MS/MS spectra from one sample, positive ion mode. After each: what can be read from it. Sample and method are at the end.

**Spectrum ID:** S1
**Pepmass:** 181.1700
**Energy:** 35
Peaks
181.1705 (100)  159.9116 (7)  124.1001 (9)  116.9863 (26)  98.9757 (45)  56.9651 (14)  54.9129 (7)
The ion is C11H21N2+. Another ion of the same compound would help confirm this. RT 1200 s.

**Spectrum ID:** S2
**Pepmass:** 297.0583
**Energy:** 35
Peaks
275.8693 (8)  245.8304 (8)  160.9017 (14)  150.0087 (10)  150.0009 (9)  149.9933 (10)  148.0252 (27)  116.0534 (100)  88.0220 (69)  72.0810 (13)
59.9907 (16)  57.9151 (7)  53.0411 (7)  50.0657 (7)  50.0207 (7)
Best ion formula, uncertain: C9H17N2O5S2+. Estimated probability 0.87. RT 1200 s.
Annotated peaks: 150.0009 C7H4NOS+; 116.0534 C5H10NS+; 88.0220 C3H6NS+; 72.0810 C4H10N+; 59.9907 CH2NS+

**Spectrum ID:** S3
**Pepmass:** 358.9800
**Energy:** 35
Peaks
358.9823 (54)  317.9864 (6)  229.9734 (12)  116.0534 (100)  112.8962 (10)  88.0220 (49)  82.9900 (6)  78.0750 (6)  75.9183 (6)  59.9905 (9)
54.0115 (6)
Probably not a sample metabolite as such: aluminium adduct ion, AlC15H8O7S+. Estimated probability 0.62. RT 1201 s.

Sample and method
Sample origin: Vibrio cholerae
Mass spectrometer: Thermo Fusion Orbitrap
Study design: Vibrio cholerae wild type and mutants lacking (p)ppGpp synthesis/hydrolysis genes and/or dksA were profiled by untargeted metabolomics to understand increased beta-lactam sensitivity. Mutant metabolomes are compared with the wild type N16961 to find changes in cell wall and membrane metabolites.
Material: bacterial cells
Strain: N16961 background
Method: hilic pos
Sample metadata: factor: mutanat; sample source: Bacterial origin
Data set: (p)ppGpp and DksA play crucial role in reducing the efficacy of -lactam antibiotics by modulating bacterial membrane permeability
